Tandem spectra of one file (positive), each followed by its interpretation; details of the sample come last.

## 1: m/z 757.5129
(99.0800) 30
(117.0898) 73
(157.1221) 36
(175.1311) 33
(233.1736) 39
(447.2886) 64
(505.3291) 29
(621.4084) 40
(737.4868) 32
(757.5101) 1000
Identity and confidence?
Low-mass fragments fit 157.1221 C9H17O2+. No formula scored well. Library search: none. Retention time: 555 s.

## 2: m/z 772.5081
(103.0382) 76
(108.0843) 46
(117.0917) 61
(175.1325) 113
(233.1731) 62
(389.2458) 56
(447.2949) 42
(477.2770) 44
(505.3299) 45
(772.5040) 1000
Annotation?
Low-mass fragments fit 103.0382 C4H7O3+. No formula scored well. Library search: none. Retention time: 519 s.

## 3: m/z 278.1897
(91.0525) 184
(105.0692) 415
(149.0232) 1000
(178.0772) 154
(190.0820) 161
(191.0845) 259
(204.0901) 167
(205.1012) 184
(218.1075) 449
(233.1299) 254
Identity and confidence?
The ion is C20H24N+. Much of the strong signal is not assigned to this ion. Retention time: 439 s.

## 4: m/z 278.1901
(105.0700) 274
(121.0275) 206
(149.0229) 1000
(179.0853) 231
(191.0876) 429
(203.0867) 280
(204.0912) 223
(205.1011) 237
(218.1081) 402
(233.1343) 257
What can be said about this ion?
The ion is C20H24N+. A better scan would help confirm this. Much of the strong signal is not assigned to this ion. Retention time: 472 s.

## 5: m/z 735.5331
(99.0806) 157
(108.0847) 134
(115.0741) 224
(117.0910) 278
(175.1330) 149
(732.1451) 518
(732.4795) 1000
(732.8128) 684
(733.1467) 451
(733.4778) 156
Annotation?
Low-mass fragments fit 117.0910 C6H13O2+, 99.0806 C6H11O+. No formula scored well. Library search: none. Retention time: 560 s.

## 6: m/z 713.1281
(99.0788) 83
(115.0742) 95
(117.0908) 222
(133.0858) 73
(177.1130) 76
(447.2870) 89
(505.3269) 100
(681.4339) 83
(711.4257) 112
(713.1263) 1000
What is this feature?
Low-mass fragments fit 133.0858 C6H13O3+, 117.0908 C6H13O2+. Possible markers: 133.0858 (polyethylene glycol unit). No formula scored well. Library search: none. Retention time: 549 s.

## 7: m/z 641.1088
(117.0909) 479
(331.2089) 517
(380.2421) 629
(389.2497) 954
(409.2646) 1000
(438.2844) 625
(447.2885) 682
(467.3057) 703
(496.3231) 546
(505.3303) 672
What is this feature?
Low-mass fragments fit 117.0909 C6H13O2+. No formula scored well. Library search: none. Retention time: 634 s.

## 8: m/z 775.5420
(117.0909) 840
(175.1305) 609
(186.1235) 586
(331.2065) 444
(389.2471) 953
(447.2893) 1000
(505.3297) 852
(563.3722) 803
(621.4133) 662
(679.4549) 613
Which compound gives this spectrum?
Low-mass fragments fit 117.0909 C6H13O2+. No formula scored well. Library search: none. Retention time: 566 s.

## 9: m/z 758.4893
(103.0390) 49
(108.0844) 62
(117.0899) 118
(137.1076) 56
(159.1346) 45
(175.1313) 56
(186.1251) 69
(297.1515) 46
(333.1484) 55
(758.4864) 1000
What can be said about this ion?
Low-mass fragments fit 137.1076 C8H13N2+, 103.0390 C4H7O3+. No formula scored well. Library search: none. Retention time: 495 s.

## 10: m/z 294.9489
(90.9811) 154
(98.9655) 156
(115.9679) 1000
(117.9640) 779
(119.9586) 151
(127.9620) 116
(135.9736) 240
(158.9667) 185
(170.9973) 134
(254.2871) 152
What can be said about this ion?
Likely inorganic or metal-containing ion. Estimated probability 0.65. Retention time: 698 s.

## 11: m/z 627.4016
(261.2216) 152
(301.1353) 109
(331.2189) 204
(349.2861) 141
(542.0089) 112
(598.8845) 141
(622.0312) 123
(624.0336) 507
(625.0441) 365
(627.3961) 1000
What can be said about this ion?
No formula scored well. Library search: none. Retention time: 465 s.

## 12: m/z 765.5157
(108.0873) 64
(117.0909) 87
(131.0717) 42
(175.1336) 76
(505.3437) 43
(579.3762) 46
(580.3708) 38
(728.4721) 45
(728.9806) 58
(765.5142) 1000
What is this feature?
Low-mass fragments fit 117.0909 C6H13O2+. No formula scored well. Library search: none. Retention time: 525 s.

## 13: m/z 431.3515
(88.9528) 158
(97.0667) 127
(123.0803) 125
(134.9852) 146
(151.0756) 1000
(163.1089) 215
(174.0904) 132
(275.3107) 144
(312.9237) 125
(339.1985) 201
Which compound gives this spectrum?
Tentative composition C28H47O3+. Much of the strong signal is not assigned to this ion. Retention time: 468 s.

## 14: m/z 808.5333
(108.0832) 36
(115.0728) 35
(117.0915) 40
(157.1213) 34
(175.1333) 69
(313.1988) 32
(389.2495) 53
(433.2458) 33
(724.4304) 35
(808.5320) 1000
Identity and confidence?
Low-mass fragments fit 117.0915 C6H13O2+. No formula scored well. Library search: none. Retention time: 543 s.

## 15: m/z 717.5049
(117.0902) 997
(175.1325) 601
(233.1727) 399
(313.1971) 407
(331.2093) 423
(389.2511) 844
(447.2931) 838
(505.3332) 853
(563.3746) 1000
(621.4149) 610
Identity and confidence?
No formula scored well. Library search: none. Retention time: 546 s.

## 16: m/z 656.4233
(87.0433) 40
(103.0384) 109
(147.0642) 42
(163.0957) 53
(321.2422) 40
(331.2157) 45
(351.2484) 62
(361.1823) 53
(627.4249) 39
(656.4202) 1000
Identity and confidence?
Low-mass fragments fit 103.0384 C4H7O3+, 87.0433 C4H7O2+. No formula scored well. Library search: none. Retention time: 475 s.

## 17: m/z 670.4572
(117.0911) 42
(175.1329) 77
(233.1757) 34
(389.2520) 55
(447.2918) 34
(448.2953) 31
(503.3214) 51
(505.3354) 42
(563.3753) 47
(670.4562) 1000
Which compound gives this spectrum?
Low-mass fragments fit 117.0911 C6H13O2+. No formula scored well. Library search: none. Retention time: 524 s.

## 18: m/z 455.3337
(115.0361) 162 <C3H8NaO3+>
(116.0358) 20
(135.1153) 17
(149.0963) 18 <C10H13O+>
(175.1479) 19 <C13H19+>
(203.1783) 36 <C15H23+>
(344.2126) 21
(350.2429) 16
(363.2902) 48 <C23H39O3+ loss of CH9NaO3>
(455.3320) 1000 <precursor>
Which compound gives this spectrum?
Tentative composition C24H48NaO6+. Estimated probability 0.55. Retention time: 436 s.

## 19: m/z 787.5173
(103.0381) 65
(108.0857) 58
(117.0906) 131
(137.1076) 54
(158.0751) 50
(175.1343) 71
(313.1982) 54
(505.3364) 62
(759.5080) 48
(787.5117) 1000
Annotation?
Low-mass fragments fit 137.1076 C8H13N2+, 103.0381 C4H7O3+. No formula scored well. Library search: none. Retention time: 507 s.

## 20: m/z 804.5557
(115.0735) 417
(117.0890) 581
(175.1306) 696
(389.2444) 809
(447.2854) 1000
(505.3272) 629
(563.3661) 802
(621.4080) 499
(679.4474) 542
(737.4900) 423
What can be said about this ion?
No formula scored well. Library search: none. Retention time: 579 s.

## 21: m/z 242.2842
(100.1115) 286 <C6H14N+>
(128.1427) 35
(130.1588) 111 <C8H20N+>
(142.1590) 1000 <C9H20N+>
(143.1626) 99
(160.0891) 21
(184.2065) 171 <C12H26N+ loss of C4H10>
(186.2211) 335 <C12H28N+ loss of C4H8>
(187.2269) 63
(242.2842) 670 <precursor>
What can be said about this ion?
Likely Tetrabutylammonium, CCCC[N+](CCCC)(CCCC)CCCC (C16H36N, [M]+). Class: Organonitrogen compounds. Estimated probability 0.81. Retention time: 841 s.
Chance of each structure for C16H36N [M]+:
Tetrabutylammonium, CCCC[N+](CCCC)(CCCC)CCCC, p=0.81
something else, p=0.19

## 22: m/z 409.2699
(95.0869) 154
(112.9995) 950
(114.0061) 120
(121.0995) 186
(130.9773) 132
(139.0174) 138
(149.0987) 170
(150.0992) 152
(151.0764) 143
(169.0262) 1000 <C9H6NaO2+>
What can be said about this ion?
Tentative composition C25H38NaO3+. Estimated probability 0.66. Retention time: 467 s.
Chance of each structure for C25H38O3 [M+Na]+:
Dexanabinol, CCCCCCC(C)(C)c1cc(O)c2c(c1)OC(C)(C)C1CC=C(CO)CC21, p=0.24
Luffariellolide, CC(=CCCC1=CC(=O)OC1O)CCC=C(C)CCC1=C(C)CCCC1(C)C, p=0.03
something else, p=0.73

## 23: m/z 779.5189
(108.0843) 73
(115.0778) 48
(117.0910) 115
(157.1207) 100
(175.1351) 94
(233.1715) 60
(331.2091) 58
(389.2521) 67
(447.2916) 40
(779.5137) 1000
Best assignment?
Low-mass fragments fit 117.0910 C6H13O2+. No formula scored well. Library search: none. Retention time: 531 s.

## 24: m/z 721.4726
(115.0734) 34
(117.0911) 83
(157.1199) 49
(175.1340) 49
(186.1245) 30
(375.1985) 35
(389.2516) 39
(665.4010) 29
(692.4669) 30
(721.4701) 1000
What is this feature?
Low-mass fragments fit 117.0911 C6H13O2+. No formula scored well. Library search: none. Retention time: 512 s.

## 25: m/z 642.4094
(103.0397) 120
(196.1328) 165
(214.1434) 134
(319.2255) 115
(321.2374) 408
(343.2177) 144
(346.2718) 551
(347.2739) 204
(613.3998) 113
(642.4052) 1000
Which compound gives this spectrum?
No formula scored well. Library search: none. Retention time: 446 s.

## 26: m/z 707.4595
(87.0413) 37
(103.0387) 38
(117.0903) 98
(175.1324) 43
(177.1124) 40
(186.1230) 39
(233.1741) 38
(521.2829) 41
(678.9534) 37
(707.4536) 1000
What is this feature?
Low-mass fragments fit 103.0387 C4H7O3+. No formula scored well. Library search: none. Retention time: 486 s.

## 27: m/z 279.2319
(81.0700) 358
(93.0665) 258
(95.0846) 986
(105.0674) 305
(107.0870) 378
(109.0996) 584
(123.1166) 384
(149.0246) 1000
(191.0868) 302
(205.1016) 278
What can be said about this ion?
The ion is C18H31O2+. Much of the strong signal is not assigned to this ion. Retention time: 461 s.

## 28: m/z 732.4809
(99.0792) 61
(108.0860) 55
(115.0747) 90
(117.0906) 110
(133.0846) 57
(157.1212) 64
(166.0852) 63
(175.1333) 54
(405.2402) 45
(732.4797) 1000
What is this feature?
No formula scored well. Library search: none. Retention time: 560 s.

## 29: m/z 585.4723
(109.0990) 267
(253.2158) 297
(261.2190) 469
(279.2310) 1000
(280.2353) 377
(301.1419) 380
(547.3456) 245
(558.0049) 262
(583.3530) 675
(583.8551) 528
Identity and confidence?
Tentative composition C34H65O7+. Much of the strong signal is not assigned to this ion. Retention time: 445 s.

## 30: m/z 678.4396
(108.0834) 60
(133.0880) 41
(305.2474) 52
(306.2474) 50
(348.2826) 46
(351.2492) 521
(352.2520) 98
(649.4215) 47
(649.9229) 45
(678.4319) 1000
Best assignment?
No formula scored well. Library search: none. Retention time: 473 s.

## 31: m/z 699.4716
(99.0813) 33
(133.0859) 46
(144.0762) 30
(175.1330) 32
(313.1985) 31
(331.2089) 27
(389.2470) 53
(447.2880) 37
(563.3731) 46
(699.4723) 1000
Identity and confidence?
Low-mass fragments fit 144.0762 C5H10N3O2+, 133.0859 C6H13O3+. Possible markers: 133.0859 (polyethylene glycol unit). No formula scored well. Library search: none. Retention time: 536 s.

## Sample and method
Species: Mus musculus
Acquired on: maXis
Method: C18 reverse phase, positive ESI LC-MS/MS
Treatment: GOS in drinking water
Material: feces
Treatment stage: Treatment
Time: day of treatment: d7
